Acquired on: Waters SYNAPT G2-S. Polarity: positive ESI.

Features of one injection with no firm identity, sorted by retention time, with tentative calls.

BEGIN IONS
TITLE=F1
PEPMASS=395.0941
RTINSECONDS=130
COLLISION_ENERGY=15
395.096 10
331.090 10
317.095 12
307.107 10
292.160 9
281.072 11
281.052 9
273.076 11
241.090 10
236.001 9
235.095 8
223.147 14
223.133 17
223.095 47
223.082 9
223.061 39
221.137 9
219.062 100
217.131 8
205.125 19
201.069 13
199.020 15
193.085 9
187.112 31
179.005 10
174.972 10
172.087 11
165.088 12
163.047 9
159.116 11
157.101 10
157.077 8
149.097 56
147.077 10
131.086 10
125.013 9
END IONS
Best ion formula, uncertain: C16H20NaO10+. This scan alone may not settle the call.
Annotated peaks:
  m/z 131.086 C10H11+
  m/z 147.077 C8H12NaO+
  m/z 149.097 C10H13O+
  m/z 157.101 C12H13+
  m/z 165.088 C8H14NaO2+
  m/z 174.972 CH3O10+
  m/z 187.112 C13H15O+
  m/z 199.020 C6H8NaO6+
  m/z 219.062 C10H12NaO4+
  m/z 223.061 C11H11O5+
  m/z 223.082 C8H15O7+
  m/z 223.095 C10H16NaO4+
  m/z 281.052 C9H13O10+
  m/z 395.096 C16H20NaO10+ (precursor)

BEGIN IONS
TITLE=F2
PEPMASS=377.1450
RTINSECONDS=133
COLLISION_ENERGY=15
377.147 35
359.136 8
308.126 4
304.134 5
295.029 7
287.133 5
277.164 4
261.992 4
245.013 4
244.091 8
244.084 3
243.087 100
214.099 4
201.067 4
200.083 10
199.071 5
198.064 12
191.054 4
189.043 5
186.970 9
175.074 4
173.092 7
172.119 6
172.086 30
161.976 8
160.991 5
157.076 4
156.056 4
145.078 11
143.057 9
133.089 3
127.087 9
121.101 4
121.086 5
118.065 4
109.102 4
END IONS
Tentatively Riboflavin, Cc1cc2nc3c(=O)[nH]c(=O)nc-3n(CC(O)C(O)C(O)CO)c2cc1C (C17H20N4O6, [M+H]+). Class: Pteridines and derivatives.
Ranked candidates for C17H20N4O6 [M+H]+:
  Riboflavin, Cc1cc2nc3c(=O)[nH]c(=O)nc-3n(CC(O)C(O)C(O)CO)c2cc1C (0.63)
  Cc1cc2nc(-c3nnco3)c(=O)n(CC(O)C(O)C(O)CO)c2cc1C (0.13)
  Cc1cc2nc3[nH]c(=O)n(CC(O)C(O)C(O)CO)c(=O)c3nc2cc1C (0.07)
  none of these (0.17)
Annotated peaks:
  m/z 109.102 C8H13+
  m/z 118.065 C8H8N+
  m/z 121.086 C5H13O3+
  m/z 127.087 C6H11N2O+
  m/z 143.057 C4H7N4O2+
  m/z 157.076 C10H9N2+
  m/z 172.086 C10H10N3+
  m/z 175.074 C11H11O2+
  m/z 201.067 C11H9N2O2+
  m/z 359.136 C17H19N4O5+
  m/z 377.147 C17H21N4O6+ (precursor)

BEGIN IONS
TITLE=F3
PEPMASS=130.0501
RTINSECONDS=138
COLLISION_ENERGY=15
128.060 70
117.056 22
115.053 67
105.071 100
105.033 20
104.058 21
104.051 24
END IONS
Best ion formula, uncertain: C5H8NO3+. This scan alone may not settle the call. Much of the strong signal is not assigned to this ion.

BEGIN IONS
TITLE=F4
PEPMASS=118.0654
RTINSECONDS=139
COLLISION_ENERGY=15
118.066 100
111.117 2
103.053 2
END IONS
Best ion formula, uncertain: C8H8N+. This ion alone may not settle the call.

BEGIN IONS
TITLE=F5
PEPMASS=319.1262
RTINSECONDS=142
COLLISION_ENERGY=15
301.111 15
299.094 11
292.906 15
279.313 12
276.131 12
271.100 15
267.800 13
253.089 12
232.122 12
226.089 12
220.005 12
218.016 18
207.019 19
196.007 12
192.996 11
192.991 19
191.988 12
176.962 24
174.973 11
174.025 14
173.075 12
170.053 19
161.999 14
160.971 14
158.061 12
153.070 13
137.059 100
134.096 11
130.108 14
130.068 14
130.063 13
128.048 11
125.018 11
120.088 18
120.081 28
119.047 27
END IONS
The ion is C14H20N2NaO5+. This scan alone may not settle the call.

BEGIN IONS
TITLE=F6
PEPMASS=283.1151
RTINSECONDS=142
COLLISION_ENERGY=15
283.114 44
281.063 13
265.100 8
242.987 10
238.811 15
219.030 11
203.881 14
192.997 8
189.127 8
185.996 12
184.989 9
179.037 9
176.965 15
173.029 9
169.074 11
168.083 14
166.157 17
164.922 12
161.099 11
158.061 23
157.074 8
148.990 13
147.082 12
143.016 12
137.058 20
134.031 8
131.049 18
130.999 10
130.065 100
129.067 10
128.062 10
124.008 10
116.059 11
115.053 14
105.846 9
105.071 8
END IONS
Precursor loses C6H10O4 to 137.058. Fragments with one fitting formula: 105.071 C8H9+. No formula scored well. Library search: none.

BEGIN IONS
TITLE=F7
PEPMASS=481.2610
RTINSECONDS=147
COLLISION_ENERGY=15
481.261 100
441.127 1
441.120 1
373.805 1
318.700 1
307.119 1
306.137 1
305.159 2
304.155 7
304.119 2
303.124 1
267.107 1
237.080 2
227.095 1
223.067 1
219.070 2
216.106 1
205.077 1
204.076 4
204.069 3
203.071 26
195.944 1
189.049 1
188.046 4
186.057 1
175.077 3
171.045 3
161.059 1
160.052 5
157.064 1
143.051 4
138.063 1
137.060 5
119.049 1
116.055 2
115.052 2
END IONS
Likely decaethylene glycol, OCCOCCOCCOCCOCCOCCOCCOCCOCCOCCO (C20H42O11, [M+Na]+). Class: Organooxygen compounds. This ion alone may not settle the call.
Annotated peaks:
  m/z 137.060 C8H9O2+
  m/z 143.051 C10H7O+
  m/z 157.064 C11H9O+
  m/z 171.045 C11H7O2+
  m/z 175.077 C11H11O2+
  m/z 203.071 C12H11O3+
  m/z 481.261 C20H42NaO11+ (precursor)

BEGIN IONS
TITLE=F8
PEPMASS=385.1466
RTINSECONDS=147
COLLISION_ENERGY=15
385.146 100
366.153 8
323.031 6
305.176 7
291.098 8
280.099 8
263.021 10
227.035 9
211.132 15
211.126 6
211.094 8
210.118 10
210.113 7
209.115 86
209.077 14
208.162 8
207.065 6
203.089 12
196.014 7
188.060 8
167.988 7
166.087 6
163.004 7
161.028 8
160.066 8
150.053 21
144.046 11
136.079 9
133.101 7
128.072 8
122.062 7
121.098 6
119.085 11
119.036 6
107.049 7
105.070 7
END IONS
Best ion formula, uncertain: C16H26NaO9+. This scan alone may not settle the call.
Annotated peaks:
  m/z 105.070 C8H9+
  m/z 107.049 C7H7O+
  m/z 133.101 C10H13+
  m/z 203.089 C7H16NaO5+
  m/z 207.065 C11H11O4+
  m/z 209.077 C9H14NaO4+
  m/z 209.115 C10H18NaO3+
  m/z 211.094 C9H16NaO4+
  m/z 385.146 C16H26NaO9+ (precursor)

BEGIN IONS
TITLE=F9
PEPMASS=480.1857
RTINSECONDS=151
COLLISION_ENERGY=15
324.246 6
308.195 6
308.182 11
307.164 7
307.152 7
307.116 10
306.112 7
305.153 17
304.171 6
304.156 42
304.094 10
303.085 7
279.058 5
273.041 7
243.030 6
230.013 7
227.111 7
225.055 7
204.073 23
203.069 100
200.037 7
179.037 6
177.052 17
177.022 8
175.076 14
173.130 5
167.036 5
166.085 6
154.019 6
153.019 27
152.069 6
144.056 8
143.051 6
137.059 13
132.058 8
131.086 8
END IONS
Precursor loses C6H8O6 to 304.156. Fragments with one fitting formula: 131.086 C10H11+. No formula scored well. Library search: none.

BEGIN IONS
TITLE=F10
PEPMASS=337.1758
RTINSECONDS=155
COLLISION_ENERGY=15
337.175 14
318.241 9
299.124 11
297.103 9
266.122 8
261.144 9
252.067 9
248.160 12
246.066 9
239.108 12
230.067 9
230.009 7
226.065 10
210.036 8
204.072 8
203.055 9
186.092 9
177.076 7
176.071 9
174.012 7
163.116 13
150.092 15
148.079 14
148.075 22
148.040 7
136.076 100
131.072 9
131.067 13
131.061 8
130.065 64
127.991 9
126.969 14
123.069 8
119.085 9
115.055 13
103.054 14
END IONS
Best ion formula, uncertain: C17H25N2O5+. This ion alone may not settle the call.
Annotated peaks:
  m/z 103.054 C8H7+
  m/z 115.055 C9H7+
  m/z 119.085 C9H11+
  m/z 130.065 C9H8N+
  m/z 131.061 C8H7N2+
  m/z 136.076 C8H10NO+
  m/z 148.040 C8H6NO2+
  m/z 148.075 C9H10NO+
  m/z 150.092 C9H12NO+
  m/z 176.071 C10H10NO2+
  m/z 177.076 C7H13O5+
  m/z 186.092 C12H12NO+
  m/z 239.108 C16H15O2+
  m/z 261.144 C11H21N2O5+
  m/z 337.175 C17H25N2O5+ (precursor)

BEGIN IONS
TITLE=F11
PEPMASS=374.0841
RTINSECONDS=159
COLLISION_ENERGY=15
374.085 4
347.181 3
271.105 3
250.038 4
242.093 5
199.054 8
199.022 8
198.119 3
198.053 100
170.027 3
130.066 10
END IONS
Precursor loses C6H8O6 to 198.053. Fragments with one fitting formula: 130.066 C9H8N+. No formula scored well. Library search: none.

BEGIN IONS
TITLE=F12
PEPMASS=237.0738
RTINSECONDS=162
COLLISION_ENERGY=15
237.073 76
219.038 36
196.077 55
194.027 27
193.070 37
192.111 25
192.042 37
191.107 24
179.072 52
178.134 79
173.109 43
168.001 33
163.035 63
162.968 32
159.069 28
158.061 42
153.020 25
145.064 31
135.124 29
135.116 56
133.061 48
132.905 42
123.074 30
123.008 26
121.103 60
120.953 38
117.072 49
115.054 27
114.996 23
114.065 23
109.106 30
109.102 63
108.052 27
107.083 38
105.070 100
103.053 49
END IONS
Fragments with one fitting formula: 114.065 C4H8N3O+, 109.102 C8H13+, 105.070 C8H9+. No formula scored well. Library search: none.

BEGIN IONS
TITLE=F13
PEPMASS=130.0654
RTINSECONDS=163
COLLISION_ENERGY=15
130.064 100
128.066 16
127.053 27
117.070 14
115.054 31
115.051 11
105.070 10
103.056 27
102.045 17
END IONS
The ion is C9H8N+.

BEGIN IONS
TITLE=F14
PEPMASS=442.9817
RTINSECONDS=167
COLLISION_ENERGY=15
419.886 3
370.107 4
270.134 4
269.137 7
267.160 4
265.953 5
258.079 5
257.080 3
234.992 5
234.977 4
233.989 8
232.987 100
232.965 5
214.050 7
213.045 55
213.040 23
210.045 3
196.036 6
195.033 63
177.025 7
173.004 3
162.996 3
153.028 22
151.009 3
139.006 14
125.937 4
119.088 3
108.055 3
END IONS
Candidate ion formulas, none certain: C10H13N4O10P2S+ (82% of fragment height). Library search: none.

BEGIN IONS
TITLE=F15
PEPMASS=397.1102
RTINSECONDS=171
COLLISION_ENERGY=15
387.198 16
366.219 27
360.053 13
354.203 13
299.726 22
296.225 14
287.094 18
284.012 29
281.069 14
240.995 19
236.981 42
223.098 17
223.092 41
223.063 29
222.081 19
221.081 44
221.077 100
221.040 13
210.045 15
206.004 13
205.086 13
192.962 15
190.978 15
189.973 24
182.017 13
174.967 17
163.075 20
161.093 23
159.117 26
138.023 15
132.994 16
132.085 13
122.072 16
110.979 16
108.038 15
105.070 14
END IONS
Precursor loses C6H8O6 to 221.081, C6H8O6 to 221.077. Fragments with one fitting formula: 159.117 C12H15+, 105.070 C8H9+. No formula scored well. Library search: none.
